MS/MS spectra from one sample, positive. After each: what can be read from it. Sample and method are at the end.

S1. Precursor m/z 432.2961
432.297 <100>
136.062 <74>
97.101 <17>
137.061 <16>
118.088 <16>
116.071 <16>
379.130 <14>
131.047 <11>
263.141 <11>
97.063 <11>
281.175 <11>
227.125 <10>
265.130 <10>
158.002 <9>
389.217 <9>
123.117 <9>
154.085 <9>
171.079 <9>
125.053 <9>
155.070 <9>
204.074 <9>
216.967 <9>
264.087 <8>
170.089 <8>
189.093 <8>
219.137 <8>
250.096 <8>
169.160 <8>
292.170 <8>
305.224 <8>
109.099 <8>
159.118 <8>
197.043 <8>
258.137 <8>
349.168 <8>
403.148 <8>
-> Likely formula C23H37N5O3 ([M+H]+, ion C23H38N5O3+). This scan alone may not settle the call. Estimated probability 0.74. Retention time: 4.1 min.
Fragment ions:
  97.101 C7H13+
  116.071 C5H10NO2+
  123.117 C9H15+
  131.047 C7H5N3+•
  136.062 C5H6N5+
  137.061 C8H9O2+
  154.085 C6H10N4O+•
  155.070 C8H11O3+
  159.118 C12H15+
  171.079 C10H9N3+•
  219.137 C14H19O2+
  227.125 C10H17N3O3+•
  258.137 C15H18N2O2+•
  265.130 C12H17N4O3+
  281.175 C14H23N3O3+•
  292.170 C20H22NO+
  305.224 C18H29N2O2+
  432.297 precursor

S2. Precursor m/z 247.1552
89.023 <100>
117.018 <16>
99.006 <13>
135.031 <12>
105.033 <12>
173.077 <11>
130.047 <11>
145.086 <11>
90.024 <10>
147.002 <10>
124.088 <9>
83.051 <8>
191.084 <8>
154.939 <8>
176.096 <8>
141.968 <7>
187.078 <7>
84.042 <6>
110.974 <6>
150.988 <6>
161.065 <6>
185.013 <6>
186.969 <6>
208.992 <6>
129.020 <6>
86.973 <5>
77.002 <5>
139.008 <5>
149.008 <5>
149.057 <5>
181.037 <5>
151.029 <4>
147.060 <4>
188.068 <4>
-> Likely formula C12H22O5 ([M+H]+, ion C12H23O5+). This scan alone may not settle the call. Estimated probability 0.81. Retention time: 4.1 min.
Candidates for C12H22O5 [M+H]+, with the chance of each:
  butyl 2-(2-butoxy-2-oxoethoxy)acetate, CCCCOC(=O)COCC(=O)OCCCC, p=0.17
  dibutyl (s)-malate, CCCCOC(=O)CC(O)C(=O)OCCCC, p=0.06
  something else, p=0.77
Fragment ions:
  89.023 C3H5O3+
  105.033 C7H5O+
  117.018 C4H5O4+
  145.086 C7H13O3+

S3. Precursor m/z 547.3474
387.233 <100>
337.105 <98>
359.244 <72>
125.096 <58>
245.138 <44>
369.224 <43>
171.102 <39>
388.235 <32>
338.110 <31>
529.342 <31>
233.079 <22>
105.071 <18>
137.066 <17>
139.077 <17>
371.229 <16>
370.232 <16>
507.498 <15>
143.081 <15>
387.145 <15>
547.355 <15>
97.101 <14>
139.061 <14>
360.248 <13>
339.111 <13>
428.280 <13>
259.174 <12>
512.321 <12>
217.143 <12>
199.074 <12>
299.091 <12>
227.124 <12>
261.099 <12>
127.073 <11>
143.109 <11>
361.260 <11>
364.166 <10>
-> Ion formula C28H51O10+; adduct and structure open. This scan alone may not settle the call. Retention time: 4.3 min.

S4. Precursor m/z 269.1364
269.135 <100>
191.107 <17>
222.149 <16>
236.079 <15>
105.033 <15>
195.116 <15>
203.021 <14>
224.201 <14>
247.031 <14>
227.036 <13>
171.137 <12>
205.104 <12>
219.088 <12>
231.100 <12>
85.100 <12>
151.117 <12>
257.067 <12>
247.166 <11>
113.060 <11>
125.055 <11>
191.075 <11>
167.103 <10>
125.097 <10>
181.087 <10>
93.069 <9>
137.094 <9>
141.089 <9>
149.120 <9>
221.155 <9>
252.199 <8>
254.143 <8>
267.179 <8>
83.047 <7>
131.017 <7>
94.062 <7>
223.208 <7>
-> Ion formula probably C12H22NaO5+. This ion alone may not settle the call. Retention time: 4.0 min.

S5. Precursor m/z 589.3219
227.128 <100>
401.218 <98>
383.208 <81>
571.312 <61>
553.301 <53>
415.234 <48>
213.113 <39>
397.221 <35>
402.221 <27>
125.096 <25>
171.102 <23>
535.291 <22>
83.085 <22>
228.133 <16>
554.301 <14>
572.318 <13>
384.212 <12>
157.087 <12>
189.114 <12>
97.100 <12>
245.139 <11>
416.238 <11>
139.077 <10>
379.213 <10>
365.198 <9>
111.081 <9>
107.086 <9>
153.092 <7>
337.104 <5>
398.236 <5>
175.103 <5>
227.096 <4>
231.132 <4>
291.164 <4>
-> Ion formula probably C29H49O12+. Retention time: 4.3 min.
Fragment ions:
  83.085 C6H11+
  97.100 C7H13+
  107.086 C8H11+
  111.081 C7H11O+
  125.096 C8H13O+
  153.092 C9H13O2+
  171.102 C9H15O3+
  213.113 C11H17O4+
  227.128 C12H19O4+
  245.139 C12H21O5+
  365.198 C20H29O6+
  379.213 C21H31O6+
  383.208 C20H31O7+
  397.221 C21H33O7+
  401.218 C20H33O8+
  415.234 C21H35O8+
  535.291 C29H43O9+ (loss of 3 H2O)
  553.301 C29H45O10+ (loss of 2 H2O)
  571.312 C29H47O11+ (loss of H2O)

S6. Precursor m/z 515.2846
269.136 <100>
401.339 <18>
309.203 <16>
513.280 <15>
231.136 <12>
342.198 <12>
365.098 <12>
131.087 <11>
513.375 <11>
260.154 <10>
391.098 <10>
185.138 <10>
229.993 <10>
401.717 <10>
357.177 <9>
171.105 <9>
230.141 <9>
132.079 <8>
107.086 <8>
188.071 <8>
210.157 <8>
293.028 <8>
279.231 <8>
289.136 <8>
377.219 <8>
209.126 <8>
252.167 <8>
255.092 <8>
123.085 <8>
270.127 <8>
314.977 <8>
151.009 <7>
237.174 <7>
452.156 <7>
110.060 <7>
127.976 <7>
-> Ion formula probably C24H44NaO10+. This ion alone may not settle the call. Estimated probability 0.67. Retention time: 4.2 min.
Fragment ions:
  107.086 C8H11+
  309.203 C16H30NaO4+
  357.177 C14H29O10+
  377.219 C18H33O8+

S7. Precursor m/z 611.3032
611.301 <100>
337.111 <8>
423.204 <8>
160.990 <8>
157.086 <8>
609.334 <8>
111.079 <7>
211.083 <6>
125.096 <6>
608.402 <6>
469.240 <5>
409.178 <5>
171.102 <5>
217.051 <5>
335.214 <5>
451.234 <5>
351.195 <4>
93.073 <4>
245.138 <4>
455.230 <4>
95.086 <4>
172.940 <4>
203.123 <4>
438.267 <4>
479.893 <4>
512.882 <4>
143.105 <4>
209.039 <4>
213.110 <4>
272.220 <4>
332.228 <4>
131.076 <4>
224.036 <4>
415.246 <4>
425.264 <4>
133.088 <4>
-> Ion formula probably C29H48NaO12+. This ion alone may not settle the call. Retention time: 4.3 min.

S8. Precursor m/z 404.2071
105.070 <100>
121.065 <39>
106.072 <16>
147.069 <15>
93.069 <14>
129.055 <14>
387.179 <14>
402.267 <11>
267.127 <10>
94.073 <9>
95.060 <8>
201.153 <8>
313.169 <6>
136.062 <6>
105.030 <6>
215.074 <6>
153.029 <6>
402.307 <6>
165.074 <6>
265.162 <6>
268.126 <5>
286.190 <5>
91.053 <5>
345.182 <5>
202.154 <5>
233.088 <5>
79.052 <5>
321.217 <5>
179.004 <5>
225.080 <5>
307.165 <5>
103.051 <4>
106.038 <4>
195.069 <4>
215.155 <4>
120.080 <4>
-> Ion formula probably C23H26N5O2+. Estimated probability 0.57. Retention time: 4.0 min.
Candidates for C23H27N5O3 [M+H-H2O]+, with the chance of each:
  Prazobind, COc1cc2nc(N3CCN(C(=O)C4=CC5C=CC4CC5)CC3)nc(N)c2cc1OC, p=0.21
  something else, p=0.79
Fragment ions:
  95.060 C5H7N2+
  105.070 C8H9+
  120.080 C8H10N+
  121.065 C8H9O+
  136.062 C5H6N5+
  215.155 C14H19N2+
  313.169 C22H21N2+ (loss of CH5N3O2)
  387.179 C23H23N4O2+ (loss of NH3)

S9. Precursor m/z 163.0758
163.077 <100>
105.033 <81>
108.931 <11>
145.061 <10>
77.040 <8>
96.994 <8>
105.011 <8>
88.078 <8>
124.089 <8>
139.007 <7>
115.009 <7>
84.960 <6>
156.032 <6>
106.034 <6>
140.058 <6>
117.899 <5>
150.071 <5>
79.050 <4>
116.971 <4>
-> Candidate ion formulas, none certain: C10H11O2+ (score 0.23, explains 17%). Retention time: 4.0 min.

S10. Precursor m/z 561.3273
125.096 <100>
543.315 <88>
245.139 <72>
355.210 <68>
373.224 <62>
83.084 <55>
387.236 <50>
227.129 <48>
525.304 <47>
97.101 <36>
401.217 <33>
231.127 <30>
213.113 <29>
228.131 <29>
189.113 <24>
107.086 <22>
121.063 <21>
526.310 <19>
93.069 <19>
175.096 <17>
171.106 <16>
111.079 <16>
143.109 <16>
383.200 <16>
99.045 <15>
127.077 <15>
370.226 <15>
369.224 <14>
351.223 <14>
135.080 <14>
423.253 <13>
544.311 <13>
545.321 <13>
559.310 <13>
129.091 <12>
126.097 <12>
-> Ion formula probably C28H49O11+. Retention time: 4.1 min.
Fragment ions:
  97.101 C7H13+
  107.086 C8H11+
  111.079 C7H11O+
  125.096 C8H13O+
  129.091 C7H13O2+
  135.080 C9H11O+
  175.096 C8H15O4+
  189.113 C9H17O4+
  213.113 C11H17O4+
  227.129 C12H19O4+
  245.139 C12H21O5+
  355.210 C19H31O6+
  373.224 C19H33O7+
  387.236 C20H35O7+
  401.217 C20H33O8+
  525.304 C28H45O9+ (loss of 2 H2O)
  543.315 C28H47O10+ (loss of H2O)

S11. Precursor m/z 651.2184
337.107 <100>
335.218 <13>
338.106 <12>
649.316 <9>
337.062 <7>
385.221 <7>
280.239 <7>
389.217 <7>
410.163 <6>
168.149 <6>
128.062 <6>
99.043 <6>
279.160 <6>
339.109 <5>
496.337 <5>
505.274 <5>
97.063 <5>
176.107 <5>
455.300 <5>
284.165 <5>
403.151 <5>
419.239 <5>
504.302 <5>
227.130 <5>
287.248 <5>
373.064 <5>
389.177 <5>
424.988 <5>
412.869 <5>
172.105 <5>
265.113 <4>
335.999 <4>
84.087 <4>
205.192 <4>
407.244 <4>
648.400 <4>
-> Ion formula probably C36H36NaO10+. This scan alone may not settle the call. Estimated probability 0.65. Retention time: 4.2 min.
Fragment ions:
  97.063 C4H10NaO+
  99.043 C3H8NaO2+
  279.160 C16H23O4+
  337.107 C20H17O5+
  419.239 C31H31O+

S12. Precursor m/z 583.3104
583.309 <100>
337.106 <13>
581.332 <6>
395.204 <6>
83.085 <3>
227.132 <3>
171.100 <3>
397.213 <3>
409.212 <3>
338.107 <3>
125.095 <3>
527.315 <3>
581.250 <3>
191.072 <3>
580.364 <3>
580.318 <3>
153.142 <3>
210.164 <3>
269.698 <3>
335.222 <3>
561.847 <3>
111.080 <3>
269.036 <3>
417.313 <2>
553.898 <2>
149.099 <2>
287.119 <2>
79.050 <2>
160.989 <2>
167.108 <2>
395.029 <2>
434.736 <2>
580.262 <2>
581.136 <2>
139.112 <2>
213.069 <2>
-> Ion formula C28H48NaO11+; adduct and structure open. This ion alone may not settle the call. Retention time: 4.2 min.

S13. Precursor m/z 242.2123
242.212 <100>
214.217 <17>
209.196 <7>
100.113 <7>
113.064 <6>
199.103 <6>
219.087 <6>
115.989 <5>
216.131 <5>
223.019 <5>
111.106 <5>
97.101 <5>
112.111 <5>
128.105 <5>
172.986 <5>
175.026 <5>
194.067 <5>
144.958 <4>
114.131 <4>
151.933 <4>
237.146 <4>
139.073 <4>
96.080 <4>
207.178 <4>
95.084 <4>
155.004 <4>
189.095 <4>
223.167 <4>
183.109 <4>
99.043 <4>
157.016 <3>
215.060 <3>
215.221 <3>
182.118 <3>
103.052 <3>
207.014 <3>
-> Ion formula C14H28NO2+; adduct and structure open. Retention time: 4.2 min.

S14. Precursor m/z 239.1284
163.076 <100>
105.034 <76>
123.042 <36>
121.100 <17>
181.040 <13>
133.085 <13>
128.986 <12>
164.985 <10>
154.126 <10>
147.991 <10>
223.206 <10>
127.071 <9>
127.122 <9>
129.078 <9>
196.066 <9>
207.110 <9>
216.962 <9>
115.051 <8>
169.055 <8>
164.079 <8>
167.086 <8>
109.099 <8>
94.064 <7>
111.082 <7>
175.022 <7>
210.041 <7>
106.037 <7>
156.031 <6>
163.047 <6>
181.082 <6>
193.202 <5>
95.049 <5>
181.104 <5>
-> Likely formula C13H18O4 ([M+H]+, ion C13H19O4+). Likely class: Benzene and substituted derivatives. Estimated probability 0.82. Retention time: 4.0 min.
Candidates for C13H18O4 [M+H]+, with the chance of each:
  4-(2-hydroxyethoxy)butyl benzoate, O=C(OCCCCOCCO)c1ccccc1, p=0.04
  (2,4-dihydroxy-3-methylpentyl) benzoate, CC(O)C(C)C(O)COC(=O)c1ccccc1, p=0.04
  2-(2-hydroxypropoxy)propyl benzoate, CC(O)COC(C)COC(=O)c1ccccc1, p=0.03
  something else, p=0.89
Fragment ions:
  95.049 C6H7O+
  105.034 C7H5O+
  133.085 C6H13O3+
  163.076 C10H11O2+ (loss of C3H8O2)
  167.086 C13H11+ (loss of H8O4)

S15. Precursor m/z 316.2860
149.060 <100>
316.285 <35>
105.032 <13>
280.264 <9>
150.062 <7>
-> Ion formula probably C18H38NO3+. Retention time: 4.2 min.

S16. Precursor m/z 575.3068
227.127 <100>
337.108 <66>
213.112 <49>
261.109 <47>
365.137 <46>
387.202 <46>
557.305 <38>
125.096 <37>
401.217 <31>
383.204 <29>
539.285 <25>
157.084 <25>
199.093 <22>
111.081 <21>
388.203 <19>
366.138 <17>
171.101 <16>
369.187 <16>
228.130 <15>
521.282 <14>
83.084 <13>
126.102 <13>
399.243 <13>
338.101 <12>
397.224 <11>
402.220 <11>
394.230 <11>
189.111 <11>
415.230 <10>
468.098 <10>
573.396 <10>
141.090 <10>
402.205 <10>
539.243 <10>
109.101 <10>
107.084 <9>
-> Ion formula C28H47O12+; adduct and structure open. This scan alone may not settle the call. Retention time: 4.1 min.

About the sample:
Organism or sample type: Homo sapiens
Mass spectrometer: maXis
Preparation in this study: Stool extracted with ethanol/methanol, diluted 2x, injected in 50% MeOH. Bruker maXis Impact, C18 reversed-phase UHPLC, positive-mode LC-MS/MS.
Sample: treatment: antibiotic use within <1 month; material: stool; clinical group: born by C-section; extract: 90% EtOH
Study: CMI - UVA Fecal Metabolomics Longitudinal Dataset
